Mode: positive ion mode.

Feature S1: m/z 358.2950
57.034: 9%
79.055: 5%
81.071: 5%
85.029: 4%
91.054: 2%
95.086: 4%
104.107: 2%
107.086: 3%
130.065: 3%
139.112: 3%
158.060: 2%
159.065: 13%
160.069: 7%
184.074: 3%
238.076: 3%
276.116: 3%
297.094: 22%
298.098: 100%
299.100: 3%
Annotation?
Ion formula probably C20H40NO4+. A better scan would help confirm this. RT = 4.5 min

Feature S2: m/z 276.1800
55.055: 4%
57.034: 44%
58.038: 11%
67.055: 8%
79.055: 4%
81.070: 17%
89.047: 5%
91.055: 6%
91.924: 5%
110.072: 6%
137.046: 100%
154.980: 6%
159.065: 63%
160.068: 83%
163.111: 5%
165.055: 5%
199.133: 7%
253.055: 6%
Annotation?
Fragments with one fitting formula: 91.055 C7H7+, 81.070 C6H9+, 67.055 C5H7+, 57.034 C3H5O+. No formula scored well. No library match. RT = 4.5 min

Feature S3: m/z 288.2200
56.966: 10%
60.081: 6% <C3H10N+>
65.957: 5%
69.071: 8% <C5H9+>
85.029: 100% <C4H5O2+>
86.097: 8% <C5H12N+>
104.081: 5%
113.060: 47% <C6H9O2+ (loss of C9H21NO2)>
114.063: 19%
151.189: 6%
265.903: 7%
288.219: 42% <C15H30NO4+ (precursor)>
What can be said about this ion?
Ion formula probably C15H30NO4+. RT = 4.5 min

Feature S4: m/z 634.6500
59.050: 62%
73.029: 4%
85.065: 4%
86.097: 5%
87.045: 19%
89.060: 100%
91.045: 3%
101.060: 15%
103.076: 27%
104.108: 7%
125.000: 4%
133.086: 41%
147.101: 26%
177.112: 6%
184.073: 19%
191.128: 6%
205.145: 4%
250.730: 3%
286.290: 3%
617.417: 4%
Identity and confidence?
Fragments with one fitting formula: 104.108 C5H14NO+, 89.060 C4H9O2+, 87.045 C4H7O2+, 86.097 C5H12N+, 59.050 C3H7O+. No formula scored well. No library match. RT = 4.5 min

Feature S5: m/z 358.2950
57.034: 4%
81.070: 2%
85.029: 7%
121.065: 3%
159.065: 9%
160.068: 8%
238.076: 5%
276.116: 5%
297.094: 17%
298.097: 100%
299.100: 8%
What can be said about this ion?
Ion formula probably C20H40NO4+. A better scan would help confirm this. RT = 4.5 min

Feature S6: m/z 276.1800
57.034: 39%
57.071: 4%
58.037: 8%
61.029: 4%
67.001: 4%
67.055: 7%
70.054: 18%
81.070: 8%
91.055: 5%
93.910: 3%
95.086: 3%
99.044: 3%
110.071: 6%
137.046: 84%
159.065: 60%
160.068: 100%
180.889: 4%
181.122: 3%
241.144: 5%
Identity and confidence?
Fragments with one fitting formula: 91.055 C7H7+, 81.070 C6H9+, 67.055 C5H7+, 57.034 C3H5O+. No formula scored well. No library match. RT = 4.5 min

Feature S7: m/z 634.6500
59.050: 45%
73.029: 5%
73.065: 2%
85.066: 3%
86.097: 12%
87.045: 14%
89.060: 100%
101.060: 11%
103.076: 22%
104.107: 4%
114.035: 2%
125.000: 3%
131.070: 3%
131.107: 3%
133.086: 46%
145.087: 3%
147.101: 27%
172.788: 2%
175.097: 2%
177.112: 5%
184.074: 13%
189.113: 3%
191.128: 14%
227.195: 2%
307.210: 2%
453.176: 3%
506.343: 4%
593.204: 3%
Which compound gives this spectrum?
Fragments with one fitting formula: 89.060 C4H9O2+, 87.045 C4H7O2+, 86.097 C5H12N+, 59.050 C3H7O+. No formula scored well. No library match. RT = 4.5 min

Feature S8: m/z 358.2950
69.070: 4% <C5H9+>
70.066: 4% <C4H8N+>
79.055: 6% <C6H7+>
81.070: 5% <C6H9+>
86.097: 5% <C5H12N+>
89.060: 41%
91.055: 5% <C7H7+>
93.070: 17% <C7H9+>
95.050: 8% <C6H7O+>
104.107: 4% <C5H14NO+>
121.065: 39% <C8H9O+>
121.100: 4% <C9H13+>
133.086: 4%
139.112: 10% <C9H15O+>
160.069: 5%
165.091: 19% <C10H13O2+ (loss of C10H27NO2)>
175.087: 5%
184.073: 6%
229.170: 5%
238.916: 4%
297.095: 10%
298.097: 100%
Annotation?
Ion formula C20H40NO4+; adduct and structure open. A better scan would help confirm this. RT = 4.5 min

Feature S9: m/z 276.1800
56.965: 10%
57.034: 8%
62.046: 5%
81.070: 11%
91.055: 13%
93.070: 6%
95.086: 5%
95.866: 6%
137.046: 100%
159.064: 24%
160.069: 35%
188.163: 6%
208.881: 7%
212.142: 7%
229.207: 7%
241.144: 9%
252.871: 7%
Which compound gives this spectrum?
Fragments with one fitting formula: 95.086 C7H11+, 93.070 C7H9+, 91.055 C7H7+, 81.070 C6H9+, 57.034 C3H5O+. No formula scored well. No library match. RT = 4.5 min

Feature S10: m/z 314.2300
57.034: 2%
60.081: 10% <C3H10N+>
67.055: 3%
69.070: 9% <C5H9+>
81.070: 6% <C6H9+>
85.029: 100% <C4H5O2+>
93.070: 2%
95.086: 3%
109.101: 6% <C8H13+>
111.117: 2%
135.117: 2%
144.102: 3%
153.127: 7% <C10H17O+ (loss of C7H15NO3)>
222.185: 5% <C14H24NO+ (loss of C3H8O3)>
250.180: 3%
255.158: 7% <C14H23O4+ (loss of C3H9N)>
268.190: 12% <C15H26NO3+ (loss of C2H6O)>
296.185: 5%
314.232: 55% <C17H32NO4+ (precursor)>
Which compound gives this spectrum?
Ion formula probably C17H32NO4+. RT = 4.5 min

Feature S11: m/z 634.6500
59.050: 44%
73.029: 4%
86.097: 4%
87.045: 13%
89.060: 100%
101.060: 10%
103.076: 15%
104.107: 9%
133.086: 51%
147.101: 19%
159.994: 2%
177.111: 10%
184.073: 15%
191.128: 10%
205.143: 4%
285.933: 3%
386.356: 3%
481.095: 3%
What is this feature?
Fragments with one fitting formula: 104.107 C5H14NO+, 89.060 C4H9O2+, 87.045 C4H7O2+, 59.050 C3H7O+. No formula scored well. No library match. RT = 4.5 min

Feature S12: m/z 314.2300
55.055: 2%
57.034: 2%
60.081: 9% <C3H10N+>
67.055: 3%
69.071: 8% <C5H9+>
81.070: 5% <C6H9+>
85.029: 100% <C4H5O2+>
93.070: 4%
95.086: 3%
107.085: 3%
109.102: 5% <C8H13+>
135.117: 3%
144.101: 2%
153.127: 6% <C10H17O+ (loss of C7H15NO3)>
222.185: 3%
250.180: 3%
255.158: 9% <C14H23O4+ (loss of C3H9N)>
268.191: 10% <C15H26NO3+ (loss of C2H6O)>
296.184: 4%
314.232: 56% <C17H32NO4+ (precursor)>
Identity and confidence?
Ion formula probably C17H32NO4+. RT = 4.5 min

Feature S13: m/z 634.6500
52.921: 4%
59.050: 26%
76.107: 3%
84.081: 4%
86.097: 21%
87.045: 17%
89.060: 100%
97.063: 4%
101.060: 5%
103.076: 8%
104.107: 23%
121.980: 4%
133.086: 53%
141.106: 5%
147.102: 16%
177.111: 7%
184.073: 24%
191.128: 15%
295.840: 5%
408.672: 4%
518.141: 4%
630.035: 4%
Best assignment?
Fragments with one fitting formula: 104.107 C5H14NO+, 89.060 C4H9O2+, 87.045 C4H7O2+, 86.097 C5H12N+, 59.050 C3H7O+. No formula scored well. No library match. RT = 4.5 min

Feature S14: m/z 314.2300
60.081: 5% <C3H10N+>
69.070: 5% <C5H9+>
70.876: 4%
81.070: 7% <C6H9+>
85.029: 100% <C4H5O2+>
91.054: 7% <C7H7+>
93.070: 6% <C7H9+>
95.086: 6% <C7H11+>
153.126: 5%
222.184: 4%
268.190: 20% <C15H26NO3+ (loss of C2H6O)>
296.185: 9%
314.232: 58% <C17H32NO4+ (precursor)>
Identity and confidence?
Ion formula probably C17H32NO4+. RT = 4.6 min

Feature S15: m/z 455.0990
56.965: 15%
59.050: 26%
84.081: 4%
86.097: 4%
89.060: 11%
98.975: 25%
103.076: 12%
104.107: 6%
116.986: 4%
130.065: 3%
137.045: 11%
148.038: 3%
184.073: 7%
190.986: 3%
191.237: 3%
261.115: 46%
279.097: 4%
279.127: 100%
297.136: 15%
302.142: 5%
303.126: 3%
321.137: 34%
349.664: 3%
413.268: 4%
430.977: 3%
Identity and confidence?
Fragments with one fitting formula: 104.107 C5H14NO+, 89.060 C4H9O2+, 59.050 C3H7O+. No formula scored well. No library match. RT = 4.6 min

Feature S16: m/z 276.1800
56.965: 9%
57.071: 8% <C4H9+>
70.054: 22%
81.024: 5%
91.054: 5% <C7H7+ (loss of C6H19NO5)>
95.086: 5% <C7H11+ (loss of C6H15NO5)>
118.065: 28% <C8H8N+ (loss of C5H18O5)>
119.073: 12%
119.086: 5% <C9H11+ (loss of C4H15NO5)>
164.038: 4%
176.143: 100% <C12H18N+ (loss of CH8O5)>
199.132: 6% <C11H19O3+ (loss of C2H7NO2)>
208.881: 5%
226.893: 6%
Best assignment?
Ion formula probably C13H26NO5+. A better scan would help confirm this. RT = 4.6 min

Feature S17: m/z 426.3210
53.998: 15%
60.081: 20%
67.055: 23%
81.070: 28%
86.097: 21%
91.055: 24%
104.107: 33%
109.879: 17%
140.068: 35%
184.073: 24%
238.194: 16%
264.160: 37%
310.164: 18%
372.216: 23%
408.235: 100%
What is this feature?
Ion formula probably C24H44NO5+. A better scan would help confirm this. RT = 4.6 min

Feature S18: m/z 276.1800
57.070: 6% <C4H9+>
70.054: 37%
118.065: 12% <C8H8N+ (loss of C5H18O5)>
146.009: 8%
148.067: 7%
176.143: 100% <C12H18N+ (loss of CH8O5)>
199.132: 7% <C11H19O3+ (loss of C2H7NO2)>
Which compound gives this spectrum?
Ion formula probably C13H26NO5+. A better scan would help confirm this. RT = 4.7 min

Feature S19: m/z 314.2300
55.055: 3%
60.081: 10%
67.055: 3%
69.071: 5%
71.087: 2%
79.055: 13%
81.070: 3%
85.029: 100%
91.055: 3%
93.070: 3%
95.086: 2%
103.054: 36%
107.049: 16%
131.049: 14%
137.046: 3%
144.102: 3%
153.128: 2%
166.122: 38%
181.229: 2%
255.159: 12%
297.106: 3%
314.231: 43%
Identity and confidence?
Losses from the precursor: C3H9N to 255.159. Fragments with one fitting formula: 103.054 C8H7+, 85.029 C4H5O2+, 79.055 C6H7+, 60.081 C3H10N+. Ranked ion formulas (unconfirmed): C17H32NO4+ (score 0.29, explains 92%). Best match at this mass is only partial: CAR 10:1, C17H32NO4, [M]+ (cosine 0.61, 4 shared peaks). RT = 4.7 min

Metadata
Source: Papio
Mass spectrometer: Q Exactive
Preparation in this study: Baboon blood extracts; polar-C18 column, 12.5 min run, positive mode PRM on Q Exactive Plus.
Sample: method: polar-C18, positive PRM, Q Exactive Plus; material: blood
Title: Massive UTEP BB Pos PRM 04192019
